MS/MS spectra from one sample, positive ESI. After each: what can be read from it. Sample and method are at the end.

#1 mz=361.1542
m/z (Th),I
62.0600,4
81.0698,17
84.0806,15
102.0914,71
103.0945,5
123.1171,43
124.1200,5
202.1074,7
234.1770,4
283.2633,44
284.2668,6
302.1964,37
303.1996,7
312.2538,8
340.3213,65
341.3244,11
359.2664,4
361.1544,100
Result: By mass alone: 123.1171 C9H15+, 84.0806 C5H10N+, 81.0698 C6H9+, 62.0600 C2H8NO+. Commonly read as 84.0806 (lysine or pipecolate immonium), though other structures fit. Formula: undetermined. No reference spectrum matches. It comes off at 15.9 min.

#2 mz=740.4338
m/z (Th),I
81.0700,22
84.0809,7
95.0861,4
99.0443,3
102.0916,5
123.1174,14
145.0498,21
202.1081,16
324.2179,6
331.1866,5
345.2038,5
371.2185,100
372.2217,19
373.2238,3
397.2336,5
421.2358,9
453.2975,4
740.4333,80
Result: By mass alone: 123.1174 C9H15+, 84.0809 C5H10N+, 81.0700 C6H9+. Ranked ion formulas (unconfirmed): C35H67NO13P+, score 0.10. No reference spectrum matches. It comes off at 14.9 min.

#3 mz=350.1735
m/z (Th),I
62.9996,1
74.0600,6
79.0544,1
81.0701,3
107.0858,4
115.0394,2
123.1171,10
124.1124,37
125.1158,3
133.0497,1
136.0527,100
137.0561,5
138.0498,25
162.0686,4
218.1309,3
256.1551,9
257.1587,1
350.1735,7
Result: By mass alone: 124.1124 C8H14N+, 123.1171 C9H15+, 74.0600 C3H8NO+. Formula: undetermined. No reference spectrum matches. It comes off at 15.3 min.

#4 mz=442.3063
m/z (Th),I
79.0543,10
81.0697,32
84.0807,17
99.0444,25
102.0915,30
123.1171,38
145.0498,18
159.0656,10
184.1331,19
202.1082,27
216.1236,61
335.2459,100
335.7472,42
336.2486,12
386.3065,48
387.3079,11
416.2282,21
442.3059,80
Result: By mass alone: 123.1171 C9H15+, 99.0444 C5H7O2+, 84.0807 C5H10N+, 81.0697 C6H9+, 79.0543 C6H7+. Commonly read as 84.0807 (lysine or pipecolate immonium), though other structures fit. Formula: undetermined. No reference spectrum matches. It comes off at 15.2 min.

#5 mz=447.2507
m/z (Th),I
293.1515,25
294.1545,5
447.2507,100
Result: Likely formula C27H36O4 ([M+Na]+, ion C27H36NaO4+). Another ion of the same compound would help confirm this. It comes off at 15.5 min.
Peaks:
- 447.2507 C27H36NaO4+ (precursor)
- 293.1515 C18H22NaO2+

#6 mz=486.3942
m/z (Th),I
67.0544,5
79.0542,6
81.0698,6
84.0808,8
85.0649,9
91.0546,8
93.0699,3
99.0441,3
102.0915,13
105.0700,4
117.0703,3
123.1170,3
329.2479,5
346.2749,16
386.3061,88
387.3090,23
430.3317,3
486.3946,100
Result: Likely formula C31H51NO3 ([M+H]+, ion C31H52NO3+). It comes off at 15.7 min.
Peaks:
- 486.3946 C31H52NO3+ (precursor)
- 386.3061 C25H40NO2+
- 346.2749 C22H36NO2+
- 329.2479 C22H33O2+
- 105.0700 C8H9+
- 102.0915 C5H12NO+
- 91.0546 C7H7+
- 85.0649 C5H9O+
- 84.0808 C5H10N+
- 81.0698 C6H9+
- 79.0542 C6H7+
- 67.0544 C5H7+
Structure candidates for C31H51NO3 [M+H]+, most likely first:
- CCC=CCC=CCC=CCC=CCC=CCCCC(=O)OCCN1C(C)(C)CC(O)CC1(C)C (in silico) 0.19
- none of these 0.81

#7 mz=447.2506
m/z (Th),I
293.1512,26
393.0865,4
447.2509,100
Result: Likely formula C27H36O4 ([M+Na]+, ion C27H36NaO4+). Another ion of the same compound would help confirm this. It comes off at 15.4 min.
Peaks:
- 447.2509 C27H36NaO4+ (precursor)
- 293.1512 C18H22NaO2+

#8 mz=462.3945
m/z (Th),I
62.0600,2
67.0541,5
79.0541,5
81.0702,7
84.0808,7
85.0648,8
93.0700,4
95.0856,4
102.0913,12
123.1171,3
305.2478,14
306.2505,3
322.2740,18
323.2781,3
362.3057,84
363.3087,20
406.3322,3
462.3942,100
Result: Tentative composition C29H52NO3+. It comes off at 15.8 min.
Peaks:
- 462.3942 C29H52NO3+ (precursor)
- 362.3057 C23H40NO2+
- 322.2740 C20H36NO2+
- 305.2478 C20H33O2+
- 102.0913 C5H12NO+
- 95.0856 C7H11+
- 93.0700 C7H9+
- 85.0648 C5H9O+
- 84.0808 C5H10N+
- 81.0702 C6H9+
- 79.0541 C6H7+
- 67.0541 C5H7+
Structure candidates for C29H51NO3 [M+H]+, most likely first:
- CCC=CCC=CCC=CCCCCCCCC(=O)OCCN1C(C)(C)CC(O)CC1(C)C (in silico) 0.16
- none of these 0.84

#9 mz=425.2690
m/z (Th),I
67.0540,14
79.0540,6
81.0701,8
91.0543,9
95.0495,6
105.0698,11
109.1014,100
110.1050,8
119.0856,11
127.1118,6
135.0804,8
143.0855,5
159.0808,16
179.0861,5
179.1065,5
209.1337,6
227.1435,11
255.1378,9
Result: [M+H]+ of C27H36O4; a weak lead is Apo-10a(2)-fucoxanthinal, CC(C=CC=O)=CC=CC=C(C)C=CC=C(C)C(=O)CC12OC1(C)CC(O)CC2(C)C or something close to it. It comes off at 15.5 min.
Peaks:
- 255.1378 C17H19O2+
- 227.1435 C16H19O+
- 209.1337 C16H17+
- 179.1065 C11H15O2+
- 179.0861 C14H11+
- 159.0808 C11H11O+
- 143.0855 C11H11+
- 135.0804 C9H11O+
- 127.1118 C8H15O+
- 119.0856 C9H11+
- 109.1014 C8H13+
- 105.0698 C8H9+
- 95.0495 C6H7O+
- 91.0543 C7H7+
- 81.0701 C6H9+
- 79.0540 C6H7+
- 67.0540 C5H7+
Structure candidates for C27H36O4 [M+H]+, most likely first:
- Apo-10a(2)-fucoxanthinal, CC(C=CC=O)=CC=CC=C(C)C=CC=C(C)C(=O)CC12OC1(C)CC(O)CC2(C)C 0.40
- CC(C=CC=O)=CC=CC=C(C)C=CC=C(C)C(=O)CC(=O)C1(C)CC(O)CC1(C)C (in silico) 0.05
- none of these 0.55

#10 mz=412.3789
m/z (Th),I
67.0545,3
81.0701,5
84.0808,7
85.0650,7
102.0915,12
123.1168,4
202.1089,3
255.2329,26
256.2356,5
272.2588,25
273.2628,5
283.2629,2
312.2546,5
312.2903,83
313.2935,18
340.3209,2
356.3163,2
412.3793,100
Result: Likely formula C25H49NO3 ([M+H]+, ion C25H50NO3+). It comes off at 15.8 min.
Peaks:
- 412.3793 C25H50NO3+ (precursor)
- 312.2903 C19H38NO2+
- 312.2546 C18H34NO3+
- 272.2588 C16H34NO2+
- 255.2329 C16H31O2+
- 123.1168 C9H15+
- 102.0915 C5H12NO+
- 85.0650 C5H9O+
- 84.0808 C5H10N+
- 81.0701 C6H9+
Structure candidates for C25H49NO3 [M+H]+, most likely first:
- CCCCCCCCCCCCCC(=O)OCCN1C(C)(C)CC(O)CC1(C)C (in silico) 0.18
- none of these 0.82

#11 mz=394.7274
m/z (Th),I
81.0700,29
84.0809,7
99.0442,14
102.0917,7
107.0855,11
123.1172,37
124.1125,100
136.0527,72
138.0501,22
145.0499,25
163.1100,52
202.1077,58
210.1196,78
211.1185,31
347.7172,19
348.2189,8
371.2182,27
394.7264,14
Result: By mass alone: 124.1125 C8H14N+, 123.1172 C9H15+, 107.0855 C8H11+, 102.0917 C5H12NO+, 84.0809 C5H10N+, 81.0700 C6H9+. Formula: undetermined. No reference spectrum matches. It comes off at 15.8 min.

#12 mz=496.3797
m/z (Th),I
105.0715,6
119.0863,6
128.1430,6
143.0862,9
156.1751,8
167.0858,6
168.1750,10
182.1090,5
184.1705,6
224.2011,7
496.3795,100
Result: Tentative composition C32H50NO3+. A better scan would help confirm this. It comes off at 15.3 min.
Peaks:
- 496.3795 C32H50NO3+ (precursor)
- 224.2011 C14H26NO+
- 184.1705 C11H22NO+
- 182.1090 C14H14+•
- 168.1750 C11H22N+
- 167.0858 C13H11+
- 156.1751 C10H22N+
- 143.0862 C11H11+
- 128.1430 C8H18N+
- 119.0863 C9H11+

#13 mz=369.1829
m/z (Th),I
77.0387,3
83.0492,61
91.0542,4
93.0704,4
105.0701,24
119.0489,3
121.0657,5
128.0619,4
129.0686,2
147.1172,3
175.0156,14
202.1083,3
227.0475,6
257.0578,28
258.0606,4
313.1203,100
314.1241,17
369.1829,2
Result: Tentative composition C21H25N2O4+. A better scan would help confirm this. It comes off at 15.0 min.
Peaks:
- 369.1829 C21H25N2O4+ (precursor)
- 313.1203 C17H17N2O4+ (loss of C4H8)
- 121.0657 C8H9O+
- 105.0701 C8H9+
- 83.0492 C5H7O+

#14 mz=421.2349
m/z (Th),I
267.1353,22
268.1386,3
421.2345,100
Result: Likely formula C25H34O4 ([M+Na]+, ion C25H34NaO4+). It comes off at 14.8 min.
Peaks:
- 421.2345 C25H34NaO4+ (precursor)
- 267.1353 C16H20NaO2+

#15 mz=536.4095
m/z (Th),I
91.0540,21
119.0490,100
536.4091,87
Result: Tentative composition C35H54NO3+. A better scan would help confirm this. It comes off at 15.2 min.
Peaks:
- 536.4091 C35H54NO3+ (precursor)
- 119.0490 C8H7O+
- 91.0540 C7H7+

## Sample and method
Source: Pseudo-nitzschia multistriata
Instrument: Bruker Daltonics maXis series
Study design: The marine diatom Pseudo-nitzschia multistriata was studied during sexual reproduction. Vegetative monocultures of two opposite mating types were compared with mixed cultures (cross) at three harvest times. Cell extracts were profiled by untargeted LC-MS/MS.
Material: cell pellet endo-metabolites
Medium: artificial sea water
Title: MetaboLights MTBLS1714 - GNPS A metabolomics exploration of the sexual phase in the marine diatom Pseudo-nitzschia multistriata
Tags: GNPS Metabolomics MetaboLights
Accession: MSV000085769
